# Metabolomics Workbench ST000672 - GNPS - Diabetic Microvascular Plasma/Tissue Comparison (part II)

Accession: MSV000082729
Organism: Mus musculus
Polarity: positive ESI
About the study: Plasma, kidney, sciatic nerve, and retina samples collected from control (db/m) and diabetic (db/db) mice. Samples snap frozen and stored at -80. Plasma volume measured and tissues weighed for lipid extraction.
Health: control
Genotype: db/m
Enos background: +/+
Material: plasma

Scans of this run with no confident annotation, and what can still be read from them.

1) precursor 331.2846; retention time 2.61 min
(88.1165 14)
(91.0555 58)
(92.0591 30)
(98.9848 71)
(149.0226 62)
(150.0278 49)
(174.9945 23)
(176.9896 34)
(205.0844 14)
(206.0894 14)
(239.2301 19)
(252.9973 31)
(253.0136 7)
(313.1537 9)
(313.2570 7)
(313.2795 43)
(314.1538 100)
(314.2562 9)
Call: Ion formula C19H39O4+; adduct and structure open. Some main peaks are unassigned, so the spectrum may be mixed.

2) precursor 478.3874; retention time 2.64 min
(88.1130 95) [C5H14N+]
(337.2598 4)
(355.0666 5)
(418.1746 2)
(418.2979 2)
(478.3897 100) [C29H52NO4+ (precursor)]
Call: Ion formula C29H52NO4+; adduct and structure open. This scan alone may not settle the call.

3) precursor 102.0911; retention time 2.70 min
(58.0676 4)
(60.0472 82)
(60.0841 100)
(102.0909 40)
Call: Ion formula probably C5H12NO+.

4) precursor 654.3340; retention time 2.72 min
(337.0258 5)
(393.0917 3)
(469.1187 2)
(525.1799 12) [C25H35O8P2+]
(581.2411 45) [C29H43O8P2+ loss of C4H11N]
(637.3063 100) [C33H51O8P2+ loss of NH3]
(654.3326 23) [C33H54NO8P2+ (precursor)]
Call: Tentatively CC(C)(C)c1ccc(OP2(=O)OCC3(CO2)COP(=O)(Oc2ccc(C(C)(C)C)cc2C(C)(C)C)OC3)c(C(C)(C)C)c1 (C33H50O8P2, [M+NH4]+).
Chance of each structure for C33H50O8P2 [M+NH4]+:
CC(C)(C)c1ccc(OP2(=O)OCC3(CO2)COP(=O)(Oc2ccc(C(C)(C)C)cc2C(C)(C)C)OC3)c(C(C)(C)C)c1, p=0.63
other, p=0.37

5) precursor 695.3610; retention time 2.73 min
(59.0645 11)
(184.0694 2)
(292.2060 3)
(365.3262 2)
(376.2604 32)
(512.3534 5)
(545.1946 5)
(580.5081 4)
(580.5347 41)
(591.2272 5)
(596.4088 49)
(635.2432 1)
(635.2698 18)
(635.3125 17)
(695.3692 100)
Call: Ion formula probably C35H57N2O8P2+. This ion alone may not settle the call.

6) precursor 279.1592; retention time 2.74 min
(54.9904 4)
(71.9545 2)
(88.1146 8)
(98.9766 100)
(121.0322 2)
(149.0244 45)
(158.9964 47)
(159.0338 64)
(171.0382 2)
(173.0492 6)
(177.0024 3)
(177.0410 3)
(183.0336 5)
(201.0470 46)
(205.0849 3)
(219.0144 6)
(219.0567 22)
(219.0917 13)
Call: Likely calcium adduct ion: CaC10H27N2O4+.

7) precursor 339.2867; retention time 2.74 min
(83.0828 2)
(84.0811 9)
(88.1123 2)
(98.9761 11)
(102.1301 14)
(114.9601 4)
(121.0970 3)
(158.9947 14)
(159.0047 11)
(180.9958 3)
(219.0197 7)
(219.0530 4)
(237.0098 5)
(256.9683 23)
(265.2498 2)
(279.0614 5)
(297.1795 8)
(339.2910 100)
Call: By mass alone: 121.0970 C4H13N2O2+, 88.1123 C5H14N+, 84.0811 C5H10N+. Commonly read as 84.0811 (lysine or pipecolate immonium), though other structures fit.

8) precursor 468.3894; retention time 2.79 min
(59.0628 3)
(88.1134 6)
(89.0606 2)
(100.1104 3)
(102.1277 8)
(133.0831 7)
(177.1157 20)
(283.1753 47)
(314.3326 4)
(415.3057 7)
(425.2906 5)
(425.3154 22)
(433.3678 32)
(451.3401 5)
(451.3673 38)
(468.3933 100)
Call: Ion formula probably C24H54NO7+.
